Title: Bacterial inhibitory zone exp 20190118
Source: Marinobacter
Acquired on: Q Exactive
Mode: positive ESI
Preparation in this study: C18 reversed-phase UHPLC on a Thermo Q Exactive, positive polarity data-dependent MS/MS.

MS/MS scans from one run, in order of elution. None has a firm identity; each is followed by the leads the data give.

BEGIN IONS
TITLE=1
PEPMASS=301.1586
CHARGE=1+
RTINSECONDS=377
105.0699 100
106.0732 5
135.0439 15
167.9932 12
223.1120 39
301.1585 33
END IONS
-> Precursor loses C6H6 to 223.1120. Ranked ion formulas (unconfirmed): C22H21O+ 0.77. If C22H21O+: fragment formulas: 223.1120 C16H15O+, 105.0699 C8H9+. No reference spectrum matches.

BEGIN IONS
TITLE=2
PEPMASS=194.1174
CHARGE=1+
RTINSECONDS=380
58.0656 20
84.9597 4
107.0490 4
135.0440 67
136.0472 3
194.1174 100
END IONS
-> Tentatively (4-carboxyphenyl)methyl-trimethylazanium, C[N+](C)(C)Cc1ccc(C(=O)O)cc1 (C11H16NO2, [M]+).
Annotated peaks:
  58.0656 = C3H8N+
  107.0490 = C7H7O+ (C4H9NO lost)
  135.0440 = C8H7O2+ (C3H9N lost)
  194.1174 = C11H16NO2+ (precursor)
Chance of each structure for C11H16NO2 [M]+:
  (4-carboxyphenyl)methyl-trimethylazanium, C[N+](C)(C)Cc1ccc(C(=O)O)cc1 57%
  (3-carboxyphenyl)methyl-trimethylazanium, C[N+](C)(C)Cc1cccc(C(=O)O)c1 6%
  none of these 37%

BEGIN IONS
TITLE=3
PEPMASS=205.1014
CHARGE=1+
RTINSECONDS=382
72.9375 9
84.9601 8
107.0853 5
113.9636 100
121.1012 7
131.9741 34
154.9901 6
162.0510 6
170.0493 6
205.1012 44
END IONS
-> Likely inorganic or metal-containing ion. A better scan would help confirm this.

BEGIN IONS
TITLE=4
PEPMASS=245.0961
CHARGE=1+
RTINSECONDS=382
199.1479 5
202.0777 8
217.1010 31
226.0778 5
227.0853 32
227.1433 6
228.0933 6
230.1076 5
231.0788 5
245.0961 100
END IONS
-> Likely formula C18H12O ([M+H]+, ion C18H13O+).
Annotated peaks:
  202.0777 = C16H10+•
  217.1010 = C17H13+ (CO lost)
  226.0778 = C18H10+•
  227.0853 = C18H11+ (H2O lost)
  228.0933 = C18H12+•
  245.0961 = C18H13O+ (precursor)

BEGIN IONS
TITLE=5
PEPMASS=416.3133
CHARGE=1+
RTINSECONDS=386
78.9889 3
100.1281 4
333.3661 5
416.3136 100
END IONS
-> Tentative composition C24H43NNaO3+. This ion alone may not settle the call.

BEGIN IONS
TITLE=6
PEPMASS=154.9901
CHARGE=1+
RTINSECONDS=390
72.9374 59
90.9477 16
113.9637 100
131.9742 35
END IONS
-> Likely inorganic or metal-containing ion.

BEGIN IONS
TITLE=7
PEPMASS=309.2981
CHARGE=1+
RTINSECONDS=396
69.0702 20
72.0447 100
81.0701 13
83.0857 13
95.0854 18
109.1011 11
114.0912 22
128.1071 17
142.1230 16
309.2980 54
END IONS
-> A weak lead: FA 18:2 amide of dimethylamine, C20H37NO, [M+H]+. What was isolated is the M+1 isotope of that ion.

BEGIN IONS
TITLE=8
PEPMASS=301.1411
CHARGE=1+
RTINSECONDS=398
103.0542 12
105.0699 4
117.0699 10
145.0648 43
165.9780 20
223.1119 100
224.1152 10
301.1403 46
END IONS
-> Small ions: 117.0699 C9H9+, 103.0542 C8H7+. Formula: undetermined. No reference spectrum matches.

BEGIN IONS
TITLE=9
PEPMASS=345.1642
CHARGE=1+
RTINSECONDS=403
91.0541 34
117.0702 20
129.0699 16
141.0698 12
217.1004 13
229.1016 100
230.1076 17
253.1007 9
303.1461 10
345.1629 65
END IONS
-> Tentative composition C27H21+.
Annotated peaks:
  91.0541 = C7H7+
  117.0702 = C9H9+
  129.0699 = C10H9+
  141.0698 = C11H9+
  217.1004 = C17H13+
  229.1016 = C18H13+
  253.1007 = C20H13+ (C7H8 lost)
  345.1629 = C27H21+ (precursor)

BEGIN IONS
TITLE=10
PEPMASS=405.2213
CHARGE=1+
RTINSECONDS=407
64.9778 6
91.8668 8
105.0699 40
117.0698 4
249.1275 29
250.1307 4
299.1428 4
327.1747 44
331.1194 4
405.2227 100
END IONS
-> Tentative composition C30H29O+.
Annotated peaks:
  105.0699 = C8H9+
  117.0698 = C9H9+
  249.1275 = C18H17O+
  299.1428 = C22H19O+
  327.1747 = C24H23O+ (C6H6 lost)
  405.2227 = C30H29O+ (precursor)

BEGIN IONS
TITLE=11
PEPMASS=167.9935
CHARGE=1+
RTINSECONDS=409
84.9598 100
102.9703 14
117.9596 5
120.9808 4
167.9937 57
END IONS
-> Likely inorganic or metal-containing ion.

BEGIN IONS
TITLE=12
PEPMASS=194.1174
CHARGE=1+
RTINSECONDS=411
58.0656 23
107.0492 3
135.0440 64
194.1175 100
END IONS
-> Tentatively (4-carboxyphenyl)methyl-trimethylazanium, C[N+](C)(C)Cc1ccc(C(=O)O)cc1 (C11H16NO2, [M]+).
Annotated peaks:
  58.0656 = C3H8N+
  107.0492 = C7H7O+ (C4H9NO lost)
  135.0440 = C8H7O2+ (C3H9N lost)
  194.1175 = C11H16NO2+ (precursor)
Chance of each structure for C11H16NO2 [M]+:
  (4-carboxyphenyl)methyl-trimethylazanium, C[N+](C)(C)Cc1ccc(C(=O)O)cc1 57%
  (3-carboxyphenyl)methyl-trimethylazanium, C[N+](C)(C)Cc1cccc(C(=O)O)c1 6%
  none of these 37%

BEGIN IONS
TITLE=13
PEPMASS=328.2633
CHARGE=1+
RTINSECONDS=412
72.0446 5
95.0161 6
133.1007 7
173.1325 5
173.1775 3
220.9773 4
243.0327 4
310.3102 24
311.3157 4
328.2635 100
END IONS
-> Small ions: 173.1325 C13H17+, 133.1007 C10H13+, 72.0446 C3H6NO+. Formula: undetermined. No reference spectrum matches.

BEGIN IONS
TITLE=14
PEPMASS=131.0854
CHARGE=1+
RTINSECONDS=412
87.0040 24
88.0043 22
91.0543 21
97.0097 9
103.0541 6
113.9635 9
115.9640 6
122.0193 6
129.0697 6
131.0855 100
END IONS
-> Tentative composition C10H11+. Possibly formed in the source.

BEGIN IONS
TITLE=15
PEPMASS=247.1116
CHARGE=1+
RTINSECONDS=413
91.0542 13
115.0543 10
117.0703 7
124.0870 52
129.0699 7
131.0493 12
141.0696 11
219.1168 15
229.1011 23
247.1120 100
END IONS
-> Likely formula C18H14O ([M+H]+, ion C18H15O+).
Annotated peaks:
  91.0542 = C7H7+
  115.0543 = C9H7+
  117.0703 = C9H9+
  129.0699 = C10H9+
  131.0493 = C9H7O+
  141.0696 = C11H9+
  219.1168 = C17H15+ (CO lost)
  229.1011 = C18H13+ (H2O lost)
  247.1120 = C18H15O+ (precursor)
